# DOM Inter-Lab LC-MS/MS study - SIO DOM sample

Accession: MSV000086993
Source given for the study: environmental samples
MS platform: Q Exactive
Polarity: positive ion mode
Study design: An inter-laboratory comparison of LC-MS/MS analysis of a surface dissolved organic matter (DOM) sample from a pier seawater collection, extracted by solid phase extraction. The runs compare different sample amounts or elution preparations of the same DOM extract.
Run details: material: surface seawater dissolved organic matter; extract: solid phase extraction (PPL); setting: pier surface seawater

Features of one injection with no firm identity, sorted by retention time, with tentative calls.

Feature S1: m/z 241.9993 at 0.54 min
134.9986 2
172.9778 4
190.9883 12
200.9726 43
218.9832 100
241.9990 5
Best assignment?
Likely inorganic or metal-containing ion.

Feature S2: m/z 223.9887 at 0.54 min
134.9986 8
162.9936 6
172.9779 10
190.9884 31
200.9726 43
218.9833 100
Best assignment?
Likely metal adduct ion.

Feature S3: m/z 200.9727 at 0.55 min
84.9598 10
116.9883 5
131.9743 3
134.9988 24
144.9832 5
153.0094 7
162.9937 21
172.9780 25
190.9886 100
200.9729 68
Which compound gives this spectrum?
Reads as calcium adduct ion (CaC8H3NO3+).

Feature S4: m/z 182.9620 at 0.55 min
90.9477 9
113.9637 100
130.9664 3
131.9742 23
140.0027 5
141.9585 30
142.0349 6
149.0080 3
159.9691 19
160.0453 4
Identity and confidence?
Likely inorganic or metal-containing ion.

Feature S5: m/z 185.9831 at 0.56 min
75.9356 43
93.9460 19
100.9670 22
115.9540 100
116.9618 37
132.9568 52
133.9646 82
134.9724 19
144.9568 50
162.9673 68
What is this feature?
Likely inorganic or metal-containing ion.

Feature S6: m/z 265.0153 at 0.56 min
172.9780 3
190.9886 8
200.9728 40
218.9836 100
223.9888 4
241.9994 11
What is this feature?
Likely metal adduct ion.

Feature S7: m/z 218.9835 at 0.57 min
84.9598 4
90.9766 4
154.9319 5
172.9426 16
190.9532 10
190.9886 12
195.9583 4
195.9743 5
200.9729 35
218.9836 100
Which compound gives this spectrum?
Likely inorganic or metal-containing ion.

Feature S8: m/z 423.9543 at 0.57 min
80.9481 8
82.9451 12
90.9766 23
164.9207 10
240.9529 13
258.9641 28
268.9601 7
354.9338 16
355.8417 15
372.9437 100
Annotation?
Likely inorganic or metal-containing ion.

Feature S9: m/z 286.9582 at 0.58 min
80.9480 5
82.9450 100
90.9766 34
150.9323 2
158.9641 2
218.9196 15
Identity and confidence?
Likely inorganic or metal-containing ion.

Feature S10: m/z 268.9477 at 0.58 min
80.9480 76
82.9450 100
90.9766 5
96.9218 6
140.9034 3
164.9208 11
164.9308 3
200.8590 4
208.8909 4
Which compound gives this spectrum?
Likely inorganic or metal-containing ion.

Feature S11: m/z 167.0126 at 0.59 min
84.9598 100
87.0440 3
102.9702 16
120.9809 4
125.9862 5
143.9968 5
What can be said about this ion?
Likely inorganic or metal-containing ion.

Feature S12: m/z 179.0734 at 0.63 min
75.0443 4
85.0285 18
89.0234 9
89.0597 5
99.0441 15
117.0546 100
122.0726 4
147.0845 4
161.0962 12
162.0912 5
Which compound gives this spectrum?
Ion C7H15O3S+, likely [M]+ of C7H15O3S; structure open.
Possible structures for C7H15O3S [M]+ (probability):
0.10 (4-carboxy-3-hydroxybutyl)-dimethylsulfanium, C[S+](C)CCC(O)CC(=O)O
0.07 COC(=O)C(O)CC[S+](C)C (in silico)
0.04 COC(=O)CC(O)C[S+](C)C (in silico)
0.79 other

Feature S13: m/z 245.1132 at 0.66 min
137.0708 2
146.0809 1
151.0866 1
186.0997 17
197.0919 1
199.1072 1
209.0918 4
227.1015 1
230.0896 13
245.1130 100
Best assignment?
Precursor loses 2 H2O to 209.0918. [M+H]+ of C10H16N2O5, probably Palythine, COC1=C(NCC(=O)O)CC(O)(CO)CC1=N. Likely class: Carboxylic acids and derivatives.
Possible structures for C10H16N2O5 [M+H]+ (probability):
0.79 Palythine, COC1=C(NCC(=O)O)CC(O)(CO)CC1=N
0.21 other

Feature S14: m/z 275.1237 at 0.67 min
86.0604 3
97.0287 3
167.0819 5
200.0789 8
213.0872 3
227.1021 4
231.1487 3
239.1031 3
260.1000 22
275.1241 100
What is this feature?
Precursor loses 2 H2O to 239.1031. Best ion formula, uncertain: C11H19N2O6+.

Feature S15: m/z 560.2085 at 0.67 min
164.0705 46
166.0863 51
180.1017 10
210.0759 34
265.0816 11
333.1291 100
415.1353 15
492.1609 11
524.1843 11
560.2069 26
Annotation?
By mass alone: 166.0863 C9H12NO2+. Formula candidates: C23H34N3O13+, score 0.48.

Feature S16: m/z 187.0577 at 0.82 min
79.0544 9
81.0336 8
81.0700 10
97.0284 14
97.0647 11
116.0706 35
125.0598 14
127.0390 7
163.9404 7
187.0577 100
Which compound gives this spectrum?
Best ion formula, uncertain: C6H12NaO5+. The call may need more than this one scan.

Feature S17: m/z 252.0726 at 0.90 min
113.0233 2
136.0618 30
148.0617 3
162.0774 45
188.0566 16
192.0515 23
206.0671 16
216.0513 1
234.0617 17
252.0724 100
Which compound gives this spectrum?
Precursor loses H2O to 234.0617, CH2O2 to 206.0671, C2H4O2 to 192.0515, CH2O2 + H2O to 188.0566. [M+H]+ of C9H9N5O4, probably 2-(9H-purin-6-ylamino)butanedioic acid, O=C(O)CC(Nc1ncnc2[nH]cnc12)C(=O)O. Likely class: Carboxylic acids and derivatives.
Possible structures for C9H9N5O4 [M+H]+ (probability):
0.71 2-(9H-purin-6-ylamino)butanedioic acid, O=C(O)CC(Nc1ncnc2[nH]cnc12)C(=O)O
0.29 other

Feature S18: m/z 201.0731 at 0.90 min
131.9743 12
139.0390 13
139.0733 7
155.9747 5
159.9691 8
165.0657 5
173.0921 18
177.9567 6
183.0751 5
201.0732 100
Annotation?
Unassigned.

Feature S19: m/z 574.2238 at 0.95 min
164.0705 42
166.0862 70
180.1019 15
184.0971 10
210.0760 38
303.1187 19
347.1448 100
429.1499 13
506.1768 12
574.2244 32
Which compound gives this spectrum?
By mass alone: 166.0862 C9H12NO2+. Formula candidates: C24H36N3O13+, score 0.58. Top candidate: [M+H]+ of C24H35N3O13.

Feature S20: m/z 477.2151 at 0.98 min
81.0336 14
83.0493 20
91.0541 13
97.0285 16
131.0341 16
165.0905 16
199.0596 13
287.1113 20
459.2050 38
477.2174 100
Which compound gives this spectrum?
Precursor loses H2O to 459.2050. By mass alone: 131.0341 C5H7O4+, 97.0285 C5H5O2+, 83.0493 C5H7O+.

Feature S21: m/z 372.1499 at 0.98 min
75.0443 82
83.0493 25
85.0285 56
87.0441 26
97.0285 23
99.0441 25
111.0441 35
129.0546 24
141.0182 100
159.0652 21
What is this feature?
Tentatively COC1OC(C(=O)O)C(OC2OC(C)C(O)C(O)C2O)C(O)C1O or a related isomer (C13H22O11, [M+NH4]+). Likely class: Organooxygen compounds.

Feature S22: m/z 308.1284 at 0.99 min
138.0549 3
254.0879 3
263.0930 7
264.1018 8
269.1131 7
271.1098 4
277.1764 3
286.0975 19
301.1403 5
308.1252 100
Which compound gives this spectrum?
By mass alone: 138.0549 C7H8NO2+.

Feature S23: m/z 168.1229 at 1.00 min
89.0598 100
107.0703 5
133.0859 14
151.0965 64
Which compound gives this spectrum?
Precursor loses NH3 to 151.0965, H2O + NH3 to 133.0859. [M+NH4]+ of C6H14O4, probably Triethylene glycol, OCCOCCOCCO. Likely class: Organooxygen compounds.
Possible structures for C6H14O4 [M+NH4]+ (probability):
0.81 Triethylene glycol, OCCOCCOCCO
0.19 other

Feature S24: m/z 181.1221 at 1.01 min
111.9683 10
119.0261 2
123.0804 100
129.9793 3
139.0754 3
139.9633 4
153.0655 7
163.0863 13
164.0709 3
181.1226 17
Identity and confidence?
Best ion formula, uncertain: C11H17O2+. The call may need more than this one scan.
Possible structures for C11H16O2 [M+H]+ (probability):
0.28 Dihydroactinidiolide, CC1(C)CCCC2(C)OC(=O)C=C12
0.72 other

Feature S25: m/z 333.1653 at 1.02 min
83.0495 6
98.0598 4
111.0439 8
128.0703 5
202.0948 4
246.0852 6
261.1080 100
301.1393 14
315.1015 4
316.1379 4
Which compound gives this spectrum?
Precursor loses CH4O to 301.1393. Ion C14H25N2O7+, likely [M+H]+ of C14H24N2O7; structure open.
Possible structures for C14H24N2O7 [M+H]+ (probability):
0.24 Spectinomycin, CNC1C(O)C(NC)C2OC3(O)C(=O)CC(C)OC3OC2C1O
0.76 other

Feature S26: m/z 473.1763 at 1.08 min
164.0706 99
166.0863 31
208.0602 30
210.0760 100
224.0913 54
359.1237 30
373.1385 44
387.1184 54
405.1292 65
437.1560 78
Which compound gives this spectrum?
Reads as calcium adduct ion (CaC16H35NO12+).

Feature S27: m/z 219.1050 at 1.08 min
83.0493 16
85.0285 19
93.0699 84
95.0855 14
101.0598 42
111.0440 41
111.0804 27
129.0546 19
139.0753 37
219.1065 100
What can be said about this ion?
By mass alone: 111.0804 C7H11O+, 101.0598 C5H9O2+, 85.0285 C4H5O2+. Formula candidates: C10H19O3S+, score 0.51.

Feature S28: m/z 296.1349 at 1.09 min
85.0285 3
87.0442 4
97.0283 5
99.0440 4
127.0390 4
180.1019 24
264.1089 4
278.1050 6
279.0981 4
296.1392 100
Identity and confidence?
Precursor loses CH4O to 264.1089. By mass alone: 99.0440 C5H7O2+, 97.0283 C5H5O2+, 87.0442 C4H7O2+.

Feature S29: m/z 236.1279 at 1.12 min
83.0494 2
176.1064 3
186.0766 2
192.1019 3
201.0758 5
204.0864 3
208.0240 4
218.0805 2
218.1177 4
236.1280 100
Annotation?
Precursor loses H2O to 218.1177, C2H4O2 to 176.1064. By mass alone: 83.0494 C5H7O+.

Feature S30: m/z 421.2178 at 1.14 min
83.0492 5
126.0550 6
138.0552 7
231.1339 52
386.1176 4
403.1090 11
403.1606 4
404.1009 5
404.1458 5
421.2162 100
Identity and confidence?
By mass alone: 138.0552 C7H8NO2+, 126.0550 C6H8NO2+, 83.0492 C5H7O+. Formula candidates: C18H33N2O9+, score 0.15.
